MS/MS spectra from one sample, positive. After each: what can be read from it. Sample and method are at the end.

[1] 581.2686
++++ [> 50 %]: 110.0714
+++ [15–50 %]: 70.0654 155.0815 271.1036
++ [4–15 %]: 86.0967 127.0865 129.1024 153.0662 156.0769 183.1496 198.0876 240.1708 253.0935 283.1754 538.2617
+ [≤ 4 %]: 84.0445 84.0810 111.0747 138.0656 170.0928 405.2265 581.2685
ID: Precursor loses HNCO to 538.2617. Small ions: 156.0769 C6H10N3O2+, 155.0815 C7H11N2O2+, 127.0865 C6H11N2O+, 110.0714 C5H8N3+, 86.0967 C5H12N+, 70.0654 C4H8N+. Commonly read as 110.0714 (histidine immonium), 70.0654 (proline immonium), though other structures fit. Formula: undetermined. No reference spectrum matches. Retention time: 3.2 min.

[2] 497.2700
++++ [> 50 %]: 70.0655 [C4H8N+] 230.1137 [C9H16N3O4+]
+++ [15–50 %]: 127.0867 [C6H11N2O+] 155.0816 [C7H11N2O2+]
++ [4–15 %]: 84.0445 [C4H6NO+] 86.0966 [C5H12N+] 133.0609 [C4H9N2O3+] 213.0871 [C9H13N2O4+] 231.1168
+ [≤ 4 %]: 72.0810 84.0809 110.0714 116.0707 148.0605 183.1495 240.1710 250.1545 268.1657
ID: [M+H]+ of C22H36N6O7; a weak lead is CCC(C)C(NC(=O)C1CCCN1C(=O)CN)C(=O)N1CCCC1C(=O)NC(CC(N)=O)C(=O)O or something close to it. Likely class: Polypeptides. (p = 0.52). Retention time: 3.2 min.
Possible structures for C22H36N6O7 [M+H]+ (probability): CCC(C)C(NC(=O)C1CCCN1C(=O)CN)C(=O)N1CCCC1C(=O)NC(CC(N)=O)C(=O)O 0.20; CC(C)CC(NC(=O)C1CCCN1C(=O)CN)C(=O)N1CCCC1C(=O)NC(CC(N)=O)C(=O)O (in silico) 0.06; not listed 0.74

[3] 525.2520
++++ [> 50 %]: 70.0654 [C4H8N+] 265.1157 [C11H18N2NaO4+] 525.2527 [C22H38N4NaO9+ (precursor)]
+++ [15–50 %]: 86.0965 [C5H12N+] 110.0713 [C5H8N3+] 116.0706 [C5H10NO2+] 128.0707 [C6H10NO2+] 135.0416 [C6H8NaO2+] 136.0370 [C5H7NNaO2+] 138.0526 [C5H9NNaO2+] 283.1261
++ [4–15 %]: 72.0809 [C4H10N+] 84.0444 [C4H6NO+] 84.0810 [C5H10N+] 85.0762 [C4H9N2+] 129.1021 [C6H13N2O+] 150.0524 [C6H9NNaO2+] 153.0636 [C5H10N2NaO2+] 247.1055 [C11H16N2NaO3+] 248.1131 [C10H18NO6+] 266.1185 395.1817 [C19H27N2O7+]
ID: Ion C22H38N4NaO9+, likely [M+Na]+ of C22H38N4O9; structure open. This ion alone may not settle the call. (p = 0.76). Retention time: 3.2 min.

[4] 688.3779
++++ [> 50 %]: 110.0713 [C5H8N3+] 155.0928 [C6H11N4O+] 213.1235 [C10H17N2O3+] 266.1246
+++ [15–50 %]: 70.0654 [C4H8N+] 86.0965 [C5H12N+] 249.0979
++ [4–15 %]: 84.0445 [C4H6NO+] 86.0601 [C4H8NO+] 101.0711 [C4H9N2O+] 102.0551 [C4H8NO2+] 116.0706 [C5H10NO2+] 128.0704 [C6H10NO2+] 130.0499 [C5H8NO3+] 131.0816 [C5H11N2O2+] 147.0764 [C5H11N2O3+] 183.1493 [C10H19N2O+] 221.1036 [C10H13N4O2+] 248.1143 [C11H14N5O2+] 339.2030 423.2612 476.2616 [C22H34N7O5+]
ID: Ion C32H50N9O8+, likely [M+H]+ of C32H49N9O8; structure open. (p = 0.88). Retention time: 3.2 min.

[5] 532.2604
++++ [> 50 %]: 72.0811 [C4H10N+]
+++ [15–50 %]: 86.0965 [C5H12N+] 171.1128 [C8H15N2O2+] 263.0869 [C9H15N2O7+]
++ [4–15 %]: 129.1022 [C6H13N2O+] 148.0604 [C5H10NO4+] 157.0973 [C7H13N2O2+] 185.0557 [C7H9N2O4+] 203.0662 [C7H11N2O5+] 215.1028 [C9H15N2O4+] 225.1598 [C12H21N2O2+] 228.0504 [C9H10NO6+] 245.0766 [C9H13N2O6+] 262.1032 [C9H16N3O6+] 270.1809 [C13H24N3O3+] 272.1236 [C11H18N3O5+] 385.2079
+ [≤ 4 %]: 55.0547 88.0394 130.0499 143.1179 532.2636 [C22H38N5O10+ (precursor)]
ID: Ion C22H38N5O10+, likely [M+H]+ of C22H37N5O10; structure open. (p = 0.90). Retention time: 3.2 min.
Possible structures for C22H37N5O10 [M+H]+ (probability): CCC(C)C(N)C(=O)NCC(=O)NC(C(=O)NC(CC(=O)O)C(=O)NC(CCC(=O)O)C(=O)O)C(C)C (in silico) 0.12; not listed 0.88

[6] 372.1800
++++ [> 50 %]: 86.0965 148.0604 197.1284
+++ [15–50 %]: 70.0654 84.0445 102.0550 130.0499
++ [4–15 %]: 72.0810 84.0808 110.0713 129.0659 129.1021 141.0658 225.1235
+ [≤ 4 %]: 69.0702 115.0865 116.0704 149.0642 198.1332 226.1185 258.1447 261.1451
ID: Small ions: 141.0658 C6H9N2O2+, 130.0499 C5H8NO3+, 129.1021 C6H13N2O+, 129.0659 C5H9N2O2+, 102.0550 C4H8NO2+, 86.0965 C5H12N+, 84.0808 C5H10N+, 84.0445 C4H6NO+, 72.0810 C4H10N+, 70.0654 C4H8N+. Commonly read as 86.0965 (leucine or isoleucine immonium), 84.0445 (glutamate or glutamine fragment), 70.0654 (proline immonium), though other structures fit. Formula: undetermined. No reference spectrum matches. Retention time: 3.3 min.

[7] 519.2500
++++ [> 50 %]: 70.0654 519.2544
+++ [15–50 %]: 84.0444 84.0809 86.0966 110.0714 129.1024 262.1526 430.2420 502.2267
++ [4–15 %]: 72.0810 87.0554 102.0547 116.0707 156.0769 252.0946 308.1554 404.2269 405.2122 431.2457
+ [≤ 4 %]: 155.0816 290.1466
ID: Small ions: 156.0769 C6H10N3O2+, 129.1024 C6H13N2O+, 116.0707 C5H10NO2+, 110.0714 C5H8N3+, 86.0966 C5H12N+, 84.0809 C5H10N+, 84.0444 C4H6NO+, 72.0810 C4H10N+, 70.0654 C4H8N+. Commonly read as 110.0714 (histidine immonium), 86.0966 (leucine or isoleucine immonium), 84.0809 (lysine or pipecolate immonium), though other structures fit. Formula: undetermined. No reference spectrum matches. Retention time: 3.3 min.

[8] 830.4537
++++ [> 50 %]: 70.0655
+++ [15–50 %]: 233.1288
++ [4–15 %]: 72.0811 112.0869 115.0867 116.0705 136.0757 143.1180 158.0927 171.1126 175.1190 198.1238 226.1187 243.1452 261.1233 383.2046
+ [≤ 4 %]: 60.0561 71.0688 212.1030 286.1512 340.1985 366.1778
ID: Small ions: 143.1180 C7H15N2O+, 116.0705 C5H10NO2+, 115.0867 C5H11N2O+, 72.0811 C4H10N+, 70.0655 C4H8N+. Commonly read as 70.0655 (proline immonium), though other structures fit. Formula: undetermined. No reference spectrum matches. Retention time: 3.3 min.

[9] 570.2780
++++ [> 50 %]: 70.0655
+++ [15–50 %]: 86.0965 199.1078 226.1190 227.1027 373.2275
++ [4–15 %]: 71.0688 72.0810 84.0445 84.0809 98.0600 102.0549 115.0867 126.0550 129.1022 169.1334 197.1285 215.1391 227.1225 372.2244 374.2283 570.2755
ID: Small ions: 129.1022 C6H13N2O+, 126.0550 C6H8NO2+, 115.0867 C5H11N2O+, 102.0549 C4H8NO2+, 98.0600 C5H8NO+, 86.0965 C5H12N+, 84.0809 C5H10N+, 84.0445 C4H6NO+, 72.0810 C4H10N+, 70.0655 C4H8N+. Commonly read as 86.0965 (leucine or isoleucine immonium), 70.0655 (proline immonium), though other structures fit. Formula: undetermined. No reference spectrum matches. Retention time: 3.3 min.

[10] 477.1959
++++ [> 50 %]: 237.1211 [C10H18N2NaO3+] 477.1957 [C20H30N4NaO8+ (precursor)]
+++ [15–50 %]: 110.0713 [C5H8N3+] 138.0526 [C5H9NNaO2+] 235.0689 [C9H12N2NaO4+] 263.0638 [C10H12N2NaO5+] 281.0744 [C10H14N2NaO6+] 378.1273 [C15H21N3NaO7+]
++ [4–15 %]: 70.0655 [C4H8N+] 72.0811 [C4H10N+] 84.0446 [C4H6NO+] 84.0809 [C5H10N+] 86.0966 [C5H12N+] 129.1021 [C6H13N2O+] 140.0682 [C5H11NNaO2+] 155.0928 [C6H11N4O+] 238.1236 249.1005 [C14H14N2NaO+] 266.1263 [C14H17N3NaO+] 379.1305
+ [≤ 4 %]: 101.0708 [C4H9N2O+] 102.0550 [C4H8NO2+]
ID: Ion C20H30N4NaO8+, likely [M+Na]+ of C20H30N4O8; structure open. (p = 0.82). Retention time: 3.3 min.
Possible structures for C20H30N4O8 [M+Na]+ (probability): CC(C)C(NC(=O)C1CCCN1C(=O)C(CCC(=O)O)NC(=O)C1CCC(=O)N1)C(=O)O (in silico) 0.13; not listed 0.87

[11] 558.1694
++++ [> 50 %]: 120.0808 [C8H10N+]
+++ [15–50 %]: 122.0271 [C3H8NO2S+] 221.1287 [C12H17N2O2+] 240.0980 [C10H14N3O4+] 269.0953
++ [4–15 %]: 74.0603 [C3H8NO+] 84.0445 [C4H6NO+] 101.0710 [C4H9N2O+] 111.0553 [C5H7N2O+] 146.0965 [C10H12N+] 153.9990 177.9991 190.0863 [C11H12NO2+] 195.0258 203.1179 [C12H15N2O+] 222.0876 [C10H12N3O3+] 249.1233 [C13H17N2O3+] 258.1086 272.0700 290.0802 393.0901 411.1007
ID: Ion C22H32N5O8S2+, likely [M+H]+ of C22H31N5O8S2; structure open. (p = 0.78). Retention time: 3.3 min.
Possible structures for C22H31N5O8S2 [M+H]+ (probability): CC(O)C1NC(=O)C(CO)NC(=O)C(N)CSSCC(C(=O)O)NC(=O)C(Cc2ccccc2)NC1=O (in silico) 0.10; not listed 0.90

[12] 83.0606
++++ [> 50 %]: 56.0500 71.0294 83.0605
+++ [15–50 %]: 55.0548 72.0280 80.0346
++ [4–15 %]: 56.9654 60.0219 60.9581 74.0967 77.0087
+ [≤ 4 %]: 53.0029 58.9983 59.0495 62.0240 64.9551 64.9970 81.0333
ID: Tentative composition C4H7N2+. A better scan would help confirm this. Retention time: 3.3 min.

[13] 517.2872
++++ [> 50 %]: 130.0863 [C6H12NO2+]
+++ [15–50 %]: 70.0655 [C4H8N+] 128.0707 [C6H10NO2+] 145.0972 [C6H13N2O2+] 257.1496 [C12H21N2O4+]
++ [4–15 %]: 68.0498 [C4H6N+] 85.0761 [C4H9N2+] 86.0601 [C4H8NO+] 114.0550 [C5H8NO2+] 131.0815 [C5H11N2O2+] 163.1078 [C6H15N2O3+] 275.1600 [C12H23N2O5+] 517.2871 [C23H41N4O9+ (precursor)]
+ [≤ 4 %]: 95.0491 100.0757 112.0757 113.0597 129.0740 131.0899 146.0812 240.1231 258.1527
ID: Tentative composition C23H41N4O9+. (p = 0.75). Retention time: 3.4 min.

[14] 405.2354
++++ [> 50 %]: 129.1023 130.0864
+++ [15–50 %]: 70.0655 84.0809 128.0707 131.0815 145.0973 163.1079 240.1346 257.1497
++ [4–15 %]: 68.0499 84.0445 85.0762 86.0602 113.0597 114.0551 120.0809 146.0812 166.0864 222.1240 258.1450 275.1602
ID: Small ions: 163.1079 C6H15N2O3+, 146.0812 C6H12NO3+, 145.0973 C6H13N2O2+, 131.0815 C5H11N2O2+, 130.0864 C6H12NO2+, 129.1023 C6H13N2O+, 128.0707 C6H10NO2+, 120.0809 C8H10N+, 114.0551 C5H8NO2+, 113.0597 C6H9O2+, 86.0602 C4H8NO+, 85.0762 C4H9N2+, 84.0809 C5H10N+, 70.0655 C4H8N+, 68.0499 C4H6N+. Commonly read as 84.0809 (lysine or pipecolate immonium), 70.0655 (proline immonium), though other structures fit. Formula: undetermined. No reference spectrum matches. Retention time: 3.4 min.

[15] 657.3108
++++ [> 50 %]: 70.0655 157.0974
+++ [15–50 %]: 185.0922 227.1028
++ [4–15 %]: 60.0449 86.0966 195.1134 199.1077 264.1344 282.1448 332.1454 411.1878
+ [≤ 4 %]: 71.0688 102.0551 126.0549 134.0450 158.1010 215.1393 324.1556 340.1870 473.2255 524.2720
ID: Small ions: 157.0974 C7H13N2O2+, 86.0966 C5H12N+, 70.0655 C4H8N+, 60.0449 C2H6NO+. Commonly read as 70.0655 (proline immonium), though other structures fit. Formula: undetermined. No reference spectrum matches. Retention time: 3.4 min.

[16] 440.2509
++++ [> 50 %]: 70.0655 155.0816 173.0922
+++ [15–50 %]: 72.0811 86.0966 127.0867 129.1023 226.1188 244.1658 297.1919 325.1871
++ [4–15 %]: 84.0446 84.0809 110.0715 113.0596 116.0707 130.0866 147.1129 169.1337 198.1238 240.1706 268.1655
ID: Small ions: 173.0922 C7H13N2O3+, 169.1337 C9H17N2O+, 155.0816 C7H11N2O2+, 129.1023 C6H13N2O+, 127.0867 C6H11N2O+, 116.0707 C5H10NO2+, 113.0596 C6H9O2+, 110.0715 C5H8N3+, 86.0966 C5H12N+, 84.0809 C5H10N+, 84.0446 C4H6NO+, 72.0811 C4H10N+, 70.0655 C4H8N+. Commonly read as 86.0966 (leucine or isoleucine immonium), 70.0655 (proline immonium), though other structures fit. Ranked ion formulas (unconfirmed): C20H34N5O6+ (100% of fragment height). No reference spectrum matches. Retention time: 3.4 min.

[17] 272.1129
++++ [> 50 %]: 70.0654 [C4H8N+] 132.0444 [C8H6NO+] 150.0551 [C8H8NO2+] 218.0817 [C12H12NO3+] 272.1131 [C12H18NO6+ (precursor)]
+++ [15–50 %]: 86.0965 [C5H12N+] 99.0443 [C5H7O2+] 117.0545 [C5H9O3+] 120.0447 [C7H6NO+] 138.0550 [C7H8NO2+] 172.0757 [C11H10NO+] 200.0708 [C12H10NO2+] 236.0916 [C12H14NO4+] 254.1012 [C12H16NO5+]
++ [4–15 %]: 72.0812 [C4H10N+] 84.0446 [C4H6NO+] 110.0715 118.0654 [C8H8N+] 120.0808 [C8H10N+] 122.0600 [C7H8NO+] 134.0604 [C8H8NO+] 146.0602 [C9H8NO+]
ID: Tentatively O=C(O)c1ccccc1NCC(O)C(O)C(O)CO (C12H17NO6, [M+H]+). Likely class: Benzene and substituted derivatives. (p = 0.68). Retention time: 3.4 min.
Possible structures for C12H17NO6 [M+H]+ (probability): O=C(O)c1ccccc1NCC(O)C(O)C(O)CO 0.68; not listed 0.32

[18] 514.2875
++++ [> 50 %]: 127.0867 [C6H11N2O+] 155.0816 [C7H11N2O2+]
+++ [15–50 %]: 70.0655 [C4H8N+] 72.0811 [C4H10N+] 110.0714 [C5H8N3+] 254.1500 [C12H20N3O3+]
++ [4–15 %]: 84.0445 [C4H6NO+] 84.0809 [C5H10N+] 86.0966 [C5H12N+] 113.0597 [C6H9O2+] 116.0706 [C5H10NO2+] 129.1023 [C6H13N2O+] 131.0816 [C5H11N2O2+] 149.0920 [C5H13N2O3+] 169.1337 [C9H17N2O+] 226.1551 [C11H20N3O2+] 384.2242 [C17H30N5O5+] 402.2325 514.2886 [C23H40N5O8+ (precursor)]
+ [≤ 4 %]: 101.0709 156.0862 197.1281
ID: Tentative composition C23H40N5O8+. (p = 0.57). Retention time: 3.4 min.

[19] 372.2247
++++ [> 50 %]: 70.0655 [C4H8N+]
+++ [15–50 %]: 115.0866 [C5H11N2O+] 129.1022 [C6H13N2O+] 226.1187 [C10H16N3O3+] 258.1443 [C11H20N3O4+] 372.2244 [C16H30N5O5+ (precursor)]
++ [4–15 %]: 84.0445 [C4H6NO+] 84.0809 [C5H10N+] 86.0965 [C5H12N+] 129.0659 [C5H9N2O2+] 130.0863 [C6H12NO2+] 147.1128 [C6H15N2O2+] 198.1236 [C9H16N3O2+] 239.1502 [C11H19N4O2+] 240.1339 [C11H18N3O3+] 257.1607 [C11H21N4O3+] 275.1713 [C11H23N4O4+] 337.1870 [C16H25N4O4+]
+ [≤ 4 %]: 101.0710 102.0549 157.0610 244.1290
ID: [M+H]+ of C16H29N5O5; a weak lead is prolylglutaminyllysine, NCCCCC(NC(=O)C(CCC(N)=O)NC(=O)C1CCCN1)C(=O)O or something close to it. Likely class: Polypeptides. (p = 0.52). Retention time: 3.4 min.
Possible structures for C16H29N5O5 [M+H]+ (probability): prolylglutaminyllysine, NCCCCC(NC(=O)C(CCC(N)=O)NC(=O)C1CCCN1)C(=O)O 0.52; not listed 0.48

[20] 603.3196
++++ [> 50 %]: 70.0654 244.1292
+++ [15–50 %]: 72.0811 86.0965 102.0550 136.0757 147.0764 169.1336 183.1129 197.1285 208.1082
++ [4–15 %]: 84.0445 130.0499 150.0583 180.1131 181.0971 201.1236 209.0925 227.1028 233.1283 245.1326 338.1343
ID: Small ions: 169.1336 C9H17N2O+, 147.0764 C5H11N2O3+, 136.0757 C8H10NO+, 130.0499 C5H8NO3+, 102.0550 C4H8NO2+, 86.0965 C5H12N+, 84.0445 C4H6NO+, 72.0811 C4H10N+, 70.0654 C4H8N+. Commonly read as 136.0757 (tyrosine immonium), 86.0965 (leucine or isoleucine immonium), 70.0654 (proline immonium), though other structures fit. Ranked ion formulas (unconfirmed): C22H47N6O13+ (93% of fragment height). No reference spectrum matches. Retention time: 3.4 min.

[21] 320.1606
++++ [> 50 %]: 70.0654 [C4H8N+] 127.0866 [C6H11N2O+]
+++ [15–50 %]: 155.0815 [C7H11N2O2+]
++ [4–15 %]: 120.0808 [C8H10N+] 263.1389 [C14H19N2O3+] 320.1603 [C16H22N3O4+ (precursor)]
+ [≤ 4 %]: 71.0687 86.0965 128.0706 128.0901 156.0853 166.0863 264.1423 303.1332
ID: [M+H]+ of C16H21N3O4; a weak lead is Gly-Phe-Pro, NCC(=O)NC(Cc1ccccc1)C(=O)N1CCCC1C(=O)O or something close to it. (p = 0.51). Retention time: 3.5 min.
Possible structures for C16H21N3O4 [M+H]+ (probability): Gly-Phe-Pro, NCC(=O)NC(Cc1ccccc1)C(=O)N1CCCC1C(=O)O 0.34; Gly-Pro-Phe, NCC(=O)N1CCCC1C(=O)NC(Cc1ccccc1)C(=O)O 0.15; not listed 0.51

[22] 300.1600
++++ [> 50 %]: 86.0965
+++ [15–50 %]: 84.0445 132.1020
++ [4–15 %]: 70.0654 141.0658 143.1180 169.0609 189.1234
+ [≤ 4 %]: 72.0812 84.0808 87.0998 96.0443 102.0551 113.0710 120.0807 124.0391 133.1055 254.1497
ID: Ranked ion formulas (unconfirmed): C18H22NO3+ (62% of fragment height). Top candidate: [M+H]+ of C18H21NO3. If C18H22NO3+: fragment formulas: 132.1020 C6H14NO2+, 86.0965 C5H12N+, 84.0445 C4H6NO+, 70.0654 C4H8N+. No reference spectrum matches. Retention time: 3.5 min.

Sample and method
Sample origin: Escherichia coli
Mass spectrometer: Q Exactive
Preparation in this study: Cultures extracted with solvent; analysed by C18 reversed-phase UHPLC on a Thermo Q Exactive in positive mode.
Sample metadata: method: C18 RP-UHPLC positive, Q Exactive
Project: cheese cultures - Jan 2018
Tags: cheese, bacteria, fungi, untargeted
